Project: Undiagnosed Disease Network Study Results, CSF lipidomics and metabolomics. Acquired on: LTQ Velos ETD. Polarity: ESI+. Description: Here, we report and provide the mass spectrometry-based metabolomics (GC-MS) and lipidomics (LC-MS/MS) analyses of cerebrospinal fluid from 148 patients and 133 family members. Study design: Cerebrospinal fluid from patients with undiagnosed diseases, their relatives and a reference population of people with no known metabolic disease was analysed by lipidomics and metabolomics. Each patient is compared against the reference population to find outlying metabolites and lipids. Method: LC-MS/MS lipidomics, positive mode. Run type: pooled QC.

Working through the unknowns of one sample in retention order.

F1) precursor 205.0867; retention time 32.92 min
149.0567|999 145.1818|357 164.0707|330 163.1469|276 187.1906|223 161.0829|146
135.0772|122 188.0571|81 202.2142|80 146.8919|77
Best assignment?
Best ion formula, uncertain: C12H13O3+. A better scan would help confirm this. Much of the strong signal is not assigned to this ion.

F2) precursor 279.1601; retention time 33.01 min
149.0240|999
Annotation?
Likely formula C16H22O4 ([M+H]+, ion C16H23O4+). Likely class: Benzene and substituted derivatives.
Assigned peaks: 149.0240: C8H5O3+ (loss of C8H18O)
Possible structures for C16H22O4 [M+H]+ (probability): Dibutyl phthalate, CCCCOC(=O)c1ccccc1C(=O)OCCCC (0.30); Diisobutyl phthalate, CC(C)COC(=O)c1ccccc1C(=O)OCC(C)C (0.07); Octyl hydrogen phthalate, CCCCCCCCOC(=O)c1ccccc1C(=O)O (0.06); none of these (0.57)

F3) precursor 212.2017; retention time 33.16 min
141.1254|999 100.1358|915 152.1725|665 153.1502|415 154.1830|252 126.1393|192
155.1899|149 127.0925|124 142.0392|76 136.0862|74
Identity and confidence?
Best ion formula, uncertain: C13H26NO+. A better scan would help confirm this.

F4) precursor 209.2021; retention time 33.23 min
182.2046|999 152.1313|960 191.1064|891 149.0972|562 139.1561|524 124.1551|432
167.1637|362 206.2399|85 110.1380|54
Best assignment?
Best ion formula, uncertain: C13H25N2+. A better scan would help confirm this.

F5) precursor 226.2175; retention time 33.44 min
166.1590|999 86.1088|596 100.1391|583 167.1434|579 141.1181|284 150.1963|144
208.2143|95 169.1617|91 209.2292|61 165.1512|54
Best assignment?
Best ion formula, uncertain: C14H28NO+.
Assigned peaks: 166.1590: C11H20N+ (loss of C3H8O); 167.1434: C11H19O+ (loss of C3H9N)

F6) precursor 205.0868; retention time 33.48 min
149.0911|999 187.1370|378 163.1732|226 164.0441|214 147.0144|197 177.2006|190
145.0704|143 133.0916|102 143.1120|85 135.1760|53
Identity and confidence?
Best ion formula, uncertain: C12H13O3+. A better scan would help confirm this. Much of the strong signal is not assigned to this ion.

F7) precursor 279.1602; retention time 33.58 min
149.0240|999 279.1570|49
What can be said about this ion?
Likely formula C16H22O4 ([M+H]+, ion C16H23O4+). Likely class: Benzene and substituted derivatives.
Assigned peaks: 149.0240: C8H5O3+ (loss of C8H18O); 279.1570: C16H23O4+ (precursor)
Possible structures for C16H22O4 [M+H]+ (probability): Diisobutyl phthalate, CC(C)COC(=O)c1ccccc1C(=O)OCC(C)C (0.30); Dibutyl phthalate, CCCCOC(=O)c1ccccc1C(=O)OCCCC (0.08); Octyl hydrogen phthalate, CCCCCCCCOC(=O)c1ccccc1C(=O)O (0.06); none of these (0.56)

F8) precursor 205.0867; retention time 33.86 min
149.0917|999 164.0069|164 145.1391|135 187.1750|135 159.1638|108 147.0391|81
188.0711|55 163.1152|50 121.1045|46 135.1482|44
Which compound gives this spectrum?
Best ion formula, uncertain: C12H13O3+. A better scan would help confirm this. Much of the strong signal is not assigned to this ion.

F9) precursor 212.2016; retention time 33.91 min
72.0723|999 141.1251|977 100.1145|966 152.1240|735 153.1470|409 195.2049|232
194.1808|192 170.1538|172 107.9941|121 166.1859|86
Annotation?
Mass differences fit C3H6 to 170.1538. No confident formula. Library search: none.

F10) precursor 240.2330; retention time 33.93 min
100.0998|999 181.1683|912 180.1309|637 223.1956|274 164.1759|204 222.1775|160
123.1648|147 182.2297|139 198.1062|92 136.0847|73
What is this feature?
Best ion formula, uncertain: C15H30NO+. A better scan would help confirm this.

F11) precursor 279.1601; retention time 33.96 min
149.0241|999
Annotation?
Tentatively Dibutyl phthalate, CCCCOC(=O)c1ccccc1C(=O)OCCCC or a related isomer (C16H22O4, [M+H]+). Likely class: Benzene and substituted derivatives.
Assigned peaks: 149.0241: C8H5O3+ (loss of C8H18O)
Possible structures for C16H22O4 [M+H]+ (probability): Dibutyl phthalate, CCCCOC(=O)c1ccccc1C(=O)OCCCC (0.52); Diisobutyl phthalate, CC(C)COC(=O)c1ccccc1C(=O)OCC(C)C (0.08); Octyl hydrogen phthalate, CCCCCCCCOC(=O)c1ccccc1C(=O)O (0.04); none of these (0.36)
